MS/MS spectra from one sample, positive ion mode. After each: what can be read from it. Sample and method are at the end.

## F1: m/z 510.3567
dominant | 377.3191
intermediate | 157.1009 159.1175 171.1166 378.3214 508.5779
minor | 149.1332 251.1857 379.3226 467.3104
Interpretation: Ion formula probably C32H48NO4+. Estimated probability 0.88. Observed at 6.8 min.
Annotated peaks: 149.1332: C11H17+; 157.1009: C12H13+; 159.1175: C12H15+; 171.1166: C13H15+; 377.3191: C28H41+

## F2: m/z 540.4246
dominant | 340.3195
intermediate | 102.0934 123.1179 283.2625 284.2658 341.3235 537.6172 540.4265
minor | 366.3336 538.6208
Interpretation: Ion formula probably C31H58NO6+. A better scan would help confirm this. Observed at 6.8 min.

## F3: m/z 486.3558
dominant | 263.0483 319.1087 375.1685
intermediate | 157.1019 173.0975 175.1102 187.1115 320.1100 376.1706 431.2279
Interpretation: By mass alone: 157.1019 C12H13+. No confident formula. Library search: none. Observed at 6.8 min.

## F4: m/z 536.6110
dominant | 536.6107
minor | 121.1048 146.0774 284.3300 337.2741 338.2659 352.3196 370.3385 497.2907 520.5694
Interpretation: Ion formula probably C37H78N+. A better scan would help confirm this. Observed at 6.9 min.

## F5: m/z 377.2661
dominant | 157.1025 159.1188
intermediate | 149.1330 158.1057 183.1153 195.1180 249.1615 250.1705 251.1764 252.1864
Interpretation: Composition C21H38NaO4+; not identified further. Another ion of the same compound would help confirm this. Observed at 6.9 min.

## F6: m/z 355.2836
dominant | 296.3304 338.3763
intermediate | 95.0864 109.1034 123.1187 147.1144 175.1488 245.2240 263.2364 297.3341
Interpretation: Ion formula probably C21H39O4+. Much of the strong signal is not assigned to this ion. Observed at 7.0 min.

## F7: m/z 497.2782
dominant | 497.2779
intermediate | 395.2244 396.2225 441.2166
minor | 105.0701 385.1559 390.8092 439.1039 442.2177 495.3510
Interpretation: Ion C28H43NaO4P+, likely [M+Na]+ of C28H43O4P; structure open. Class: Organic phosphoric acids and derivatives. Another ion of the same compound would help confirm this. Estimated probability 0.84. Observed at 7.1 min.
Annotated peaks: 105.0701: C8H9+; 385.1559: C20H27NaO4P+; 441.2166: C24H35NaO4P+ (C4H8 lost); 497.2779: C28H43NaO4P+ (precursor)

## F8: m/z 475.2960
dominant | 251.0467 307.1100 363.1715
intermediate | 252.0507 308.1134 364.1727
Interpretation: Ion C28H44O4P+, likely [M+H]+ of C28H43O4P; structure open. Class: Organic phosphoric acids and derivatives. Estimated probability 0.90. Observed at 7.1 min.
Chance of each structure for C28H43O4P [M+H]+: bis(2,4-ditert-butylphenyl) hydrogen phosphate, CC(C)(C)c1ccc(OP(=O)(O)Oc2ccc(C(C)(C)C)cc2C(C)(C)C)c(C(C)(C)C)c1: 0.30; bis(2,6-ditert-butylphenyl) hydrogen phosphate, CC(C)(C)c1cccc(C(C)(C)C)c1OP(=O)(O)Oc1c(C(C)(C)C)cccc1C(C)(C)C: 0.07; CC(C)(C)CC(C)(C)c1ccc(OP(=O)(O)Oc2ccc(C(C)(C)CC(C)(C)C)cc2)cc1: 0.04; bis(3,5-ditert-butylphenyl) hydrogen phosphate, CC(C)(C)c1cc(OP(=O)(O)Oc2cc(C(C)(C)C)cc(C(C)(C)C)c2)cc(C(C)(C)C)c1: 0.03; not listed: 0.56
Annotated peaks: 251.0467: C12H12O4P+; 307.1100: C16H20O4P+; 363.1715: C20H28O4P+

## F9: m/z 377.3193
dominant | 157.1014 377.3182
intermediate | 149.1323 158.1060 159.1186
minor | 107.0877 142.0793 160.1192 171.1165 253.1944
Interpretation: By mass alone: 171.1165 C13H15+, 157.1014 C12H13+, 149.1323 C11H17+. No confident formula. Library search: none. Observed at 7.1 min.

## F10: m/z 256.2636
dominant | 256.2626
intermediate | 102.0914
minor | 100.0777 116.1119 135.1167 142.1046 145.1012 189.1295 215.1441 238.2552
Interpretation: Ion C16H34NO+, likely [M+H]+ of C16H33NO; structure open. Observed at 7.2 min.

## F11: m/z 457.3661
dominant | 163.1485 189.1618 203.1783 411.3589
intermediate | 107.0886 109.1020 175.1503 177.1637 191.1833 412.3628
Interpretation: Composition C30H49O3+; not identified further. A better scan would help confirm this. Observed at 7.2 min.

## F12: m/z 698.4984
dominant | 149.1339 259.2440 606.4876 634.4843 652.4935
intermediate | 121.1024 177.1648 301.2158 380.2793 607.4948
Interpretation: Ion formula probably C42H68NO7+. Estimated probability 0.56. Observed at 7.2 min.
Annotated peaks: 121.1024: C9H13+; 177.1648: C13H21+; 301.2158: C20H29O2+; 380.2793: C22H38NO4+; 606.4876: C40H64NO3+ (C2H4O4 lost); 634.4843: C41H64NO4+ (CH2O2 + H2O lost); 652.4935: C41H66NO5+ (CH2O2 lost)

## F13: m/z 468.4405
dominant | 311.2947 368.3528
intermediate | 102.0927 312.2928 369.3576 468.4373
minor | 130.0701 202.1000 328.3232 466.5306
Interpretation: Candidate ion formulas, none certain: C29H58NO3+ 0.58. The first would be C29H57NO3 as [M+H]+. If C29H58NO3+: main product ions: 368.3528 C23H46NO2+, 328.3232 C20H42NO2+, 311.2947 C20H39O2+. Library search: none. Observed at 7.3 min.

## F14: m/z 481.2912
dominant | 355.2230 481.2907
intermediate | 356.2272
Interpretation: Ion C28H42NaO5+, likely [M+Na]+ of C28H42O5; structure open. Estimated probability 0.79. Observed at 7.3 min.
Chance of each structure for C28H42O5 [M+Na]+: Chaxine B, CC(C)C(C)C=CC(C)C1CCC2C(=CC(=O)OC3(C)CCC(O)CC3=O)C(=O)CCC21C: 0.30; CC(C)C(C)C=CC(C)C1CCC2C(=CC(=O)OC3CCC(C)(O)C(=O)C3)C(=O)CCC21C: 0.03; not listed: 0.67
Annotated peaks: 355.2230: C21H32NaO3+; 481.2907: C28H42NaO5+ (precursor)

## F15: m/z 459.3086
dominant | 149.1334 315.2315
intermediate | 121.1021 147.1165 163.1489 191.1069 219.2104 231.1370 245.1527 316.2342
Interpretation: Ion C28H43O5+, likely [M+H]+ of C28H42O5; structure open. Estimated probability 0.83. Observed at 7.3 min.
Chance of each structure for C28H42O5 [M+H]+: Chaxine B, CC(C)C(C)C=CC(C)C1CCC2C(=CC(=O)OC3(C)CCC(O)CC3=O)C(=O)CCC21C: 0.19; not listed: 0.81
Annotated peaks: 121.1021: C9H13+; 147.1165: C11H15+; 149.1334: C11H17+; 163.1489: C12H19+; 191.1069: C12H15O2+; 219.2104: C16H27+; 245.1527: C16H21O2+; 315.2315: C21H31O2+

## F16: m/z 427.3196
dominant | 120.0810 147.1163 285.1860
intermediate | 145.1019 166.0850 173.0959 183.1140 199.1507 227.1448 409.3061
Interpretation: By mass alone: 147.1163 C11H15+, 145.1019 C11H13+, 120.0810 C8H10N+. No confident formula. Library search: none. Observed at 7.3 min.

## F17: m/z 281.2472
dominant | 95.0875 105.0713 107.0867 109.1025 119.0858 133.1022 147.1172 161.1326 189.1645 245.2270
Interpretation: Composition C18H33O2+; not identified further. Observed at 7.4 min.

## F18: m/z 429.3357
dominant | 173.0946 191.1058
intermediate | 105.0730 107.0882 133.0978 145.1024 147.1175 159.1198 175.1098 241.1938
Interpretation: Composition C28H45O3+; not identified further. A better scan would help confirm this. Observed at 7.4 min.

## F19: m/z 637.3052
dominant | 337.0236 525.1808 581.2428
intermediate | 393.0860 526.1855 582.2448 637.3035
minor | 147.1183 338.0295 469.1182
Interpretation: Ion formula probably C33H51O8P2+. Estimated probability 0.58. Observed at 7.5 min.
Chance of each structure for C33H50O8P2 [M+H]+: CC(C)(C)c1ccc(OP2(=O)OCC3(CO2)COP(=O)(Oc2ccc(C(C)(C)C)cc2C(C)(C)C)OC3)c(C(C)(C)C)c1: 0.47; not listed: 0.53
Annotated peaks: 337.0236: C11H15O8P2+; 393.0860: C15H23O8P2+; 469.1182: C21H27O8P2+; 525.1808: C25H35O8P2+; 581.2428: C29H43O8P2+ (C4H8 lost); 637.3035: C33H51O8P2+ (precursor)

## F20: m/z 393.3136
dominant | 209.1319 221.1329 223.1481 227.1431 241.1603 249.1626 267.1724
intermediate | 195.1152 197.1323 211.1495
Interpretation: Ion formula probably C28H41O+. Estimated probability 0.80. Observed at 7.6 min.
Annotated peaks: 197.1323: C15H17+; 209.1319: C16H17+; 211.1495: C16H19+; 221.1329: C17H17+; 223.1481: C17H19+; 227.1431: C16H19O+; 241.1603: C17H21O+

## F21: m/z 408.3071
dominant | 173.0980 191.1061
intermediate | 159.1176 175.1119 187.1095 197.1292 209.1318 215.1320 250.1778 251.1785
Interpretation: Ion formula probably C22H43NNaO4+. A better scan would help confirm this. Estimated probability 0.82. Observed at 7.7 min.
Annotated peaks: 159.1176: C12H15+; 175.1119: C12H15O+; 191.1061: C12H15O2+; 250.1778: C13H25NNaO2+

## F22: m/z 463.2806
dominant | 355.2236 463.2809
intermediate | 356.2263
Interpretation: Ion C28H40NaO4+, likely [M+Na]+ of C28H40O4; structure open. Estimated probability 0.76. Observed at 7.7 min.
Chance of each structure for C28H40O4 [M+Na]+: Jiangxienone, CC(C)C(C)C=CC(C)C1CCC2C(=CC(=O)OC3(C)CCC=CC3=O)C(=O)CCC21C: 0.48; not listed: 0.52
Annotated peaks: 355.2236: C21H32NaO3+; 463.2809: C28H40NaO4+ (precursor)

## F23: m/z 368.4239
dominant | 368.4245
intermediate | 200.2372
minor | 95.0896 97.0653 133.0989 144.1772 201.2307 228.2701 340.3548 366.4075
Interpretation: Ion formula probably C25H54N+. Observed at 7.7 min.

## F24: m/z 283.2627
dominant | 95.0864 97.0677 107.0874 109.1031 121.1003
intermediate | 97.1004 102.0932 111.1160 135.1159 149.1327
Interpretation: Composition C18H35O2+; not identified further. Much of the strong signal is not assigned to this ion. Observed at 7.8 min.

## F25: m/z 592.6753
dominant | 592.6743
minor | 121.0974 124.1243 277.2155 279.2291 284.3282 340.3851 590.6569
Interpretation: Composition C41H86N+; not identified further. A better scan would help confirm this. Observed at 7.9 min.

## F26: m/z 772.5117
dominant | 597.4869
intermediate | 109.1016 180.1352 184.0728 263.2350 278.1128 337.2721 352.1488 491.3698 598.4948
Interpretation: Ion formula probably C41H75NO10P+. A better scan would help confirm this. Estimated probability 0.89. Observed at 7.9 min.
Annotated peaks: 109.1016: C8H13+; 184.0728: C5H15NO4P+; 598.4948: C35H69NO4P+

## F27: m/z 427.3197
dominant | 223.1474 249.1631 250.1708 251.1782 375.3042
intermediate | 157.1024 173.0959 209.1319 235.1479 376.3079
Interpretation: Composition C28H43O3+; not identified further. A better scan would help confirm this. Observed at 8.0 min.

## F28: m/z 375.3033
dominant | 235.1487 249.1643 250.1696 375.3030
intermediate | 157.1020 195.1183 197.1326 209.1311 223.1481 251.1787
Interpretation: Ion formula probably C28H39+. A better scan would help confirm this. Estimated probability 0.89. Observed at 8.0 min.
Annotated peaks: 157.1020: C12H13+; 195.1183: C15H15+; 197.1326: C15H17+; 223.1481: C17H19+; 235.1487: C18H19+; 249.1643: C19H21+; 251.1787: C19H23+; 375.3030: C28H39+ (precursor)

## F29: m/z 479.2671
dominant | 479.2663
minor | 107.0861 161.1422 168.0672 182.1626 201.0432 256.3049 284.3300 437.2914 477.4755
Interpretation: Ion formula probably C28H41NaO3P+. Another ion of the same compound would help confirm this. Observed at 8.0 min.

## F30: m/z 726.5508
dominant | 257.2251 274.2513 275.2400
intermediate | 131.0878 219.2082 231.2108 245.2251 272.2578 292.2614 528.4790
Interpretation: Ion C41H76NO9+, likely [M+H]+ of C41H75NO9; structure open. Observed at 8.0 min.

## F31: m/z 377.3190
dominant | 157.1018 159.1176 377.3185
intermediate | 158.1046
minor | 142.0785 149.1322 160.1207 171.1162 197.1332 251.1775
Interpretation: Ion formula probably C28H41+. Estimated probability 0.75. Observed at 8.1 min.
Annotated peaks: 149.1322: C11H17+; 157.1018: C12H13+; 159.1176: C12H15+; 171.1162: C13H15+; 197.1332: C15H17+; 377.3185: C28H41+ (precursor)

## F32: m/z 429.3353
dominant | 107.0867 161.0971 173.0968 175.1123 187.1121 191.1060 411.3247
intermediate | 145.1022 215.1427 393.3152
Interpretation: Ion C28H45O3+, likely [M+H]+ of C28H44O3; structure open. Class: Steroids and steroid derivatives. Estimated probability 0.77. Observed at 8.1 min.
Chance of each structure for C28H44O3 [M+H]+: Ergosterol peroxide, CC(C)C(C)C=CC(C)C1CCC2C1(C)CCC1C23C=CC2(CC(O)CCC12C)OO3: 0.31; CC(C)CC=CC(C)C1CCC2C1(C)CCC1C23C=CC2(CC(C)(O)CCC12C)OO3: 0.09; CC(C)C(C)C=CC(C)C1CCC2(C)C1CCC1C3(C)CCC(O)CC34C=CC12OO4: 0.04; not listed: 0.56
Annotated peaks: 107.0867: C8H11+; 145.1022: C11H13+; 161.0971: C11H13O+; 173.0968: C12H13O+; 175.1123: C12H15O+; 187.1121: C13H15O+; 191.1060: C12H15O2+; 215.1427: C15H19O+; 393.3152: C28H41O+ (2 H2O lost); 411.3247: C28H43O2+ (H2O lost)

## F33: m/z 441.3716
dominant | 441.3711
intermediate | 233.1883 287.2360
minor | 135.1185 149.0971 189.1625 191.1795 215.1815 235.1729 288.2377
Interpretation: Composition C30H49O2+; not identified further. A better scan would help confirm this. Observed at 8.2 min.

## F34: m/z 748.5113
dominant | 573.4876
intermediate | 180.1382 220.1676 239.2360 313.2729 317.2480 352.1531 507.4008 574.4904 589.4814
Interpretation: Ion C39H75NO10P+, likely [M+H]+ of C39H74NO10P; structure open. Class: Glycerophospholipids. Estimated probability 0.78. Observed at 8.2 min.
Annotated peaks: 180.1382: C11H18NO+; 313.2729: C19H37O3+; 317.2480: C21H33O2+; 573.4876: C37H65O4+; 589.4814: C37H65O5+

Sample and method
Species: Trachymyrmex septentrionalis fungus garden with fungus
Instrument: maXis
Extract: dichloromethane-methanol 2:1
Material: fungus garden
Method: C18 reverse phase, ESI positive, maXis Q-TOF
Strain: JKS1884
Project: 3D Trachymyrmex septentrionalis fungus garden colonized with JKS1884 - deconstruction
